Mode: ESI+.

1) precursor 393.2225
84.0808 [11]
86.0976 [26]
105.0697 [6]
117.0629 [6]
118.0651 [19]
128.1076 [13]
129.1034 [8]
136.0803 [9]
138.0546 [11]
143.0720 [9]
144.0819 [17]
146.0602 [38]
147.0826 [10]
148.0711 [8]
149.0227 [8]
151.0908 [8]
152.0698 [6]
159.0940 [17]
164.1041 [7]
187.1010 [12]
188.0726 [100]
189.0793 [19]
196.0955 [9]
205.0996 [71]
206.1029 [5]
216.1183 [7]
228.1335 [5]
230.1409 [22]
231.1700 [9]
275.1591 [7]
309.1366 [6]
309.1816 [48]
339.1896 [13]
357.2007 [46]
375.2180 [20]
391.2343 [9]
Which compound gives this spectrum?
Tentative composition C17H33N2O8+. A better scan would help confirm this. Retention time: 1.5 min.
Annotated peaks: 357.2007 C17H29N2O6+ (loss of 2 H2O); 309.1816 C16H25N2O4+ (loss of CH8O4); 275.1591 C12H23N2O5+; 231.1700 C11H23N2O3+; 230.1409 C14H18N2O+•; 189.0793 C11H11NO2+•; 149.0227 C8H5O3+; 146.0602 C9H8NO+; 144.0819 C10H10N+; 138.0546 C7H8NO2+; 129.1034 C6H13N2O+; 128.1076 C7H14NO+; 118.0651 C8H8N+; 105.0697 C8H9+; 86.0976 C5H12N+; 84.0808 C5H10N+

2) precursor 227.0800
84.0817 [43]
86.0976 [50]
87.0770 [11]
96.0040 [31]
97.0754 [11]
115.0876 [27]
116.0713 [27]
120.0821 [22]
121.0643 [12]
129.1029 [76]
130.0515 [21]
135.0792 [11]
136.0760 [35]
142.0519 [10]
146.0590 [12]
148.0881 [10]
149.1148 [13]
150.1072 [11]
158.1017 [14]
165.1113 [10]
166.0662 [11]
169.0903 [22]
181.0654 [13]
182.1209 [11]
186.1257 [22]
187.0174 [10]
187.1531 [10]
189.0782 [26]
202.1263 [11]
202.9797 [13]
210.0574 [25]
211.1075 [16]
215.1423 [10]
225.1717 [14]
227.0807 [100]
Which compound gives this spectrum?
Tentative composition C11H12N2NaO2+. This ion alone may not settle the call. Retention time: 1.5 min.

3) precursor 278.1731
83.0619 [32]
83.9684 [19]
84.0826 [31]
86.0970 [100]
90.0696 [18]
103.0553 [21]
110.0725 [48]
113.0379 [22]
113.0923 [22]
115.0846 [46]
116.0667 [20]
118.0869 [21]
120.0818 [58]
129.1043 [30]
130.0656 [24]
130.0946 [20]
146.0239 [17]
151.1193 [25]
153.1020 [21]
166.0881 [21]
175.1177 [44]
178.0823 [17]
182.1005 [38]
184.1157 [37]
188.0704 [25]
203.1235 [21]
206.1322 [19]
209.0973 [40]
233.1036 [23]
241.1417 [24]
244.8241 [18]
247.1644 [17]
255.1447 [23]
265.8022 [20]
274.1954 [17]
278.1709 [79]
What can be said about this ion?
By mass alone: 118.0869 C5H12NO2+, 86.0970 C5H12N+. Retention time: 1.5 min.

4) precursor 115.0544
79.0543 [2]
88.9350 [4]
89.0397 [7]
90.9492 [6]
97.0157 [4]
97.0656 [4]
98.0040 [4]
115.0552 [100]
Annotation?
Tentative composition C9H7+. A better scan would help confirm this. Retention time: 1.4 min.

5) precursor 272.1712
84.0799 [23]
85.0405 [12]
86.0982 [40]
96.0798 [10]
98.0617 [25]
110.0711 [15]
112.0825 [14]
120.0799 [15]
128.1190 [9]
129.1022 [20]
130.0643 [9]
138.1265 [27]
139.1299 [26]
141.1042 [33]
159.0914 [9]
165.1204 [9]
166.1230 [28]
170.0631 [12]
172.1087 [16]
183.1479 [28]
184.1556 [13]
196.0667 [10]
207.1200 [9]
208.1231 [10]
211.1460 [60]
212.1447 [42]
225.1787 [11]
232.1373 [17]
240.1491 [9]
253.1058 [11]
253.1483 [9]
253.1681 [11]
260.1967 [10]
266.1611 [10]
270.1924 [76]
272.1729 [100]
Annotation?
By mass alone: 110.0711 C5H8N3+, 85.0405 C3H5N2O+. Retention time: 1.4 min.

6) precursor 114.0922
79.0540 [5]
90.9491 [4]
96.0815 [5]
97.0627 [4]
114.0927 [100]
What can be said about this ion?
Tentatively Caprolactam, OC1=NCCCCC1 (C6H11NO, [M+H]+). Retention time: 1.5 min.
Possible structures for C6H11NO [M+H]+ (probability): 68% Caprolactam, OC1=NCCCCC1; 4% Cyclohexanone oxime, ON=C1CCCCC1; 28% something else
Annotated peaks: 114.0927 C6H12NO+ precursor; 96.0815 C6H10N+ (loss of H2O); 79.0540 C6H7+ (loss of H2O + NH3)

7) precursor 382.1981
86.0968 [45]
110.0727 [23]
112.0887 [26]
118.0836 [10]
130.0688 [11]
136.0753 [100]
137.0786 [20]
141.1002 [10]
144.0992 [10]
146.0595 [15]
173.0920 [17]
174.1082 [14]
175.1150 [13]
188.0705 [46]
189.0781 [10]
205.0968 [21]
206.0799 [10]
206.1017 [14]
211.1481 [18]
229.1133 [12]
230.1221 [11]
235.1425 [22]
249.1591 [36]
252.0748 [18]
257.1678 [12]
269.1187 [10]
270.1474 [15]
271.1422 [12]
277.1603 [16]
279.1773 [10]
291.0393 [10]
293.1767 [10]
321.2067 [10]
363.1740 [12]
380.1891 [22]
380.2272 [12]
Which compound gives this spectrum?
Tentative composition C18H28N3O6+. Retention time: 1.5 min.
Possible structures for C18H27N3O6 [M+H]+ (probability): 14% Tyr-Ser-Leu, CC(C)CC(NC(=O)C(CO)NC(=O)C(N)Cc1ccc(O)cc1)C(=O)O; 9% Leu-Tyr-Ser, CC(C)CC(N)C(=O)NC(Cc1ccc(O)cc1)C(=O)NC(CO)C(=O)O; 7% Tyr-Leu-Ser, CC(C)CC(NC(=O)C(N)Cc1ccc(O)cc1)C(=O)NC(CO)C(=O)O; 4% Leu-Ser-Tyr, CC(C)CC(N)C(=O)NC(CO)C(=O)NC(Cc1ccc(O)cc1)C(=O)O; 3% Ser-Tyr-Leu, CC(C)CC(NC(=O)C(Cc1ccc(O)cc1)NC(=O)C(N)CO)C(=O)O; 63% something else
Annotated peaks: 293.1767 C17H25O4+ (loss of CH3N3O2); 271.1422 C13H21NO5+•; 270.1474 C14H22O5+•; 269.1187 C17H17O3+; 252.0748 C11H12N2O5+•; 249.1591 C14H21N2O2+; 211.1481 C16H19+; 206.1017 C8H16NO5+; 205.0968 C11H13N2O2+; 188.0705 C11H10NO2+; 173.0920 C7H13N2O3+; 146.0595 C9H8NO+; 136.0753 C8H10NO+; 86.0968 C5H12N+

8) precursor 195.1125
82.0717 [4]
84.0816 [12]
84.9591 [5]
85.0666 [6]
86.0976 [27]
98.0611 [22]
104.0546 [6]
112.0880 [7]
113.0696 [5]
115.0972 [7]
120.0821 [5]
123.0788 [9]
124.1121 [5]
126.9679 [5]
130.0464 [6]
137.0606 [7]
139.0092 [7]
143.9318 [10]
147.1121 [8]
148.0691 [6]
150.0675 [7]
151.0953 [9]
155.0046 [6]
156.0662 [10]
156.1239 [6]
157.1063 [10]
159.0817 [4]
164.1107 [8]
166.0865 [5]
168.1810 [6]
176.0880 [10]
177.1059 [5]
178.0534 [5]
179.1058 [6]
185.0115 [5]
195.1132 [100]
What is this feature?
Tentative composition C10H15N2O2+. A better scan would help confirm this. Retention time: 1.5 min.

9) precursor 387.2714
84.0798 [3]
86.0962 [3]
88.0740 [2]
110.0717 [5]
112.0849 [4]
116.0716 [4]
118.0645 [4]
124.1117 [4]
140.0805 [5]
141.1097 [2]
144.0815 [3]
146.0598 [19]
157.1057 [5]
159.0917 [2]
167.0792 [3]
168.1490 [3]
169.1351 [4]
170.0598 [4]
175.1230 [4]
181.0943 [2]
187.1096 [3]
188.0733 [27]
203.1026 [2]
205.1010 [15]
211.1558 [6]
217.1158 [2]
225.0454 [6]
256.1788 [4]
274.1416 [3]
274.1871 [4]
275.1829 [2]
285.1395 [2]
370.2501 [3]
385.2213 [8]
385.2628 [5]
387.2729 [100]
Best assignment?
Likely formula C17H34N6O4 ([M+H]+, ion C17H35N6O4+). Likely class: Polypeptides. Retention time: 1.4 min.
Annotated peaks: 387.2729 C17H35N6O4+ precursor; 275.1829 C10H23N6O3+; 274.1871 C11H24N5O3+; 211.1558 C10H19N4O+; 203.1026 C8H15N2O4+; 187.1096 C11H13N3+•; 181.0943 C4H13N4O4+; 175.1230 C11H15N2+; 170.0598 C11H8NO+; 168.1490 C9H18N3+; 159.0917 C10H11N2+; 146.0598 C9H8NO+; 144.0815 C10H10N+; 124.1117 C8H14N+; 118.0645 C8H8N+; 116.0716 C5H10NO2+; 110.0717 C5H8N3+; 86.0962 C5H12N+

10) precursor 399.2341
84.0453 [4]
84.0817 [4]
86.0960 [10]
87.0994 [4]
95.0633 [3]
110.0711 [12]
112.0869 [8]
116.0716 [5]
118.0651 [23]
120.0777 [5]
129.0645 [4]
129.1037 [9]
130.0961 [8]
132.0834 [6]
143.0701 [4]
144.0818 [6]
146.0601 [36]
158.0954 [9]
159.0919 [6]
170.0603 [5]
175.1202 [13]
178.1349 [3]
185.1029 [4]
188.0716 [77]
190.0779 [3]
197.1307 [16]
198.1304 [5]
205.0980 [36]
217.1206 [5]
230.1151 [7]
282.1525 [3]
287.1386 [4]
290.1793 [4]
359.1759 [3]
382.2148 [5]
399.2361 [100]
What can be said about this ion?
Tentatively Pyroglutamylisoleucylarginine, CCC(C)C(NC(=O)C1CCC(=O)N1)C(=O)NC(CCCN=C(N)N)C(=O)O or a related isomer (C17H30N6O5, [M+H]+). Retention time: 1.4 min.
Annotated peaks: 399.2361 C17H31N6O5+ precursor; 217.1206 C10H13N6+; 205.0980 C11H13N2O2+; 188.0716 C11H10NO2+; 185.1029 C7H13N4O2+; 178.1349 C10H16N3+; 175.1202 C6H15N4O2+; 170.0603 C11H8NO+; 159.0919 C10H11N2+; 146.0601 C9H8NO+; 144.0818 C10H10N+; 143.0701 C7H11O3+; 120.0777 C3H10N3O2+; 118.0651 C8H8N+; 116.0716 C5H10NO2+; 112.0869 C5H10N3+; 110.0711 C5H8N3+; 86.0960 C5H12N+; 84.0817 C5H10N+; 84.0453 C4H6NO+

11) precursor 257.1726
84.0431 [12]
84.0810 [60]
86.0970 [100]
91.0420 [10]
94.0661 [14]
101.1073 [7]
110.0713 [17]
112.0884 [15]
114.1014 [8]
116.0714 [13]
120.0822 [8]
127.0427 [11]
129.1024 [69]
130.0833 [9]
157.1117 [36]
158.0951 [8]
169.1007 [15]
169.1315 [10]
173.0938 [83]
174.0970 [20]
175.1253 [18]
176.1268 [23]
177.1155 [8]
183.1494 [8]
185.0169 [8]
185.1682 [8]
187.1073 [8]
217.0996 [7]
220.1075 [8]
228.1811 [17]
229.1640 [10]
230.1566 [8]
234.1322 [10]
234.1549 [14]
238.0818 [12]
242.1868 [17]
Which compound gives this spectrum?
By mass alone: 101.1073 C5H13N2+, 86.0970 C5H12N+, 84.0810 C5H10N+. Retention time: 1.3 min.

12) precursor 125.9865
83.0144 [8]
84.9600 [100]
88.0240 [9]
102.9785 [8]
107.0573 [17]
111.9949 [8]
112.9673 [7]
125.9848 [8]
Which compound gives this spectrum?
Reads as inorganic or metal-containing ion. A better scan would help confirm this. Retention time: 1.4 min.

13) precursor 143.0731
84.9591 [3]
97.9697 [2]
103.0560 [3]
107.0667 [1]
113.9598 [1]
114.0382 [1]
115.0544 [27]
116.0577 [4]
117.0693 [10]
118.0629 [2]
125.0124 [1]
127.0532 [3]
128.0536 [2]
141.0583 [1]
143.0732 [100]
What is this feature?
By mass alone: 115.0544 C9H7+. Retention time: 1.4 min.

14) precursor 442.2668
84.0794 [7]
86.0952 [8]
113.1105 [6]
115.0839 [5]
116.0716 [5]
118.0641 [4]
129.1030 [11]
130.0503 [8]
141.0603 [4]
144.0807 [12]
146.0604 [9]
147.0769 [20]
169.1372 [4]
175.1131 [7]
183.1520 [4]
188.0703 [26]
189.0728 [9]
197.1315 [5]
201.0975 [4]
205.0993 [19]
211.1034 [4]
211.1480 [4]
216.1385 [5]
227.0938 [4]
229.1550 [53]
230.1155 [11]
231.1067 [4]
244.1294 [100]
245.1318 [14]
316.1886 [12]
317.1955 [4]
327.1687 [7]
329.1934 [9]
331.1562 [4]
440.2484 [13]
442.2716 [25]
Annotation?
Tentative composition C20H36N5O6+. This spectrum alone may not be enough to confirm it. Retention time: 1.3 min.
Annotated peaks: 442.2716 C20H36N5O6+ precursor; 317.1955 C16H29O6+; 244.1294 C10H18N3O4+; 229.1550 C11H21N2O3+; 216.1385 C14H18NO+; 211.1480 C16H19+; 201.0975 C7H13N4O3+; 188.0703 C11H10NO2+; 175.1131 C12H15O+; 147.0769 C5H11N2O3+; 146.0604 C9H8NO+; 144.0807 C10H10N+; 130.0503 C5H8NO3+; 129.1030 C6H13N2O+; 116.0716 C5H10NO2+

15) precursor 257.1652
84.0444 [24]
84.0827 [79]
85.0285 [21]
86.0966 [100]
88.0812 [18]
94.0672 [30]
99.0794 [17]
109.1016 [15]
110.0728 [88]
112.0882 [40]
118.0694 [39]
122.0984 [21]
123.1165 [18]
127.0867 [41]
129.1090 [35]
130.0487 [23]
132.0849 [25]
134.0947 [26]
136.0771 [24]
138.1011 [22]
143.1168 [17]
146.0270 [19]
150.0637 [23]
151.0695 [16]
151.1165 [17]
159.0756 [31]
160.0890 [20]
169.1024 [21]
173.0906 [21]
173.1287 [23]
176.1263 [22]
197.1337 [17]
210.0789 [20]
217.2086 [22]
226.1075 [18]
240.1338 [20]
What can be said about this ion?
Tentative composition C16H21N2O+. Some main peaks are unassigned, so the spectrum may be mixed. Retention time: 1.5 min.

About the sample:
Organism or sample type: Eggerthella lenta
Instrument: maXis
Preparation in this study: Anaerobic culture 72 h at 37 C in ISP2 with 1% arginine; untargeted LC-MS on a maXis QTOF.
Strain: AB8n2
Medium: ISP2 with 1% arginine
Setting: anaerobic, 37 C
Method: maXis
Time: 72 h
Dataset: UCSF E lenta cultures of 30 isolates
Keywords: culture
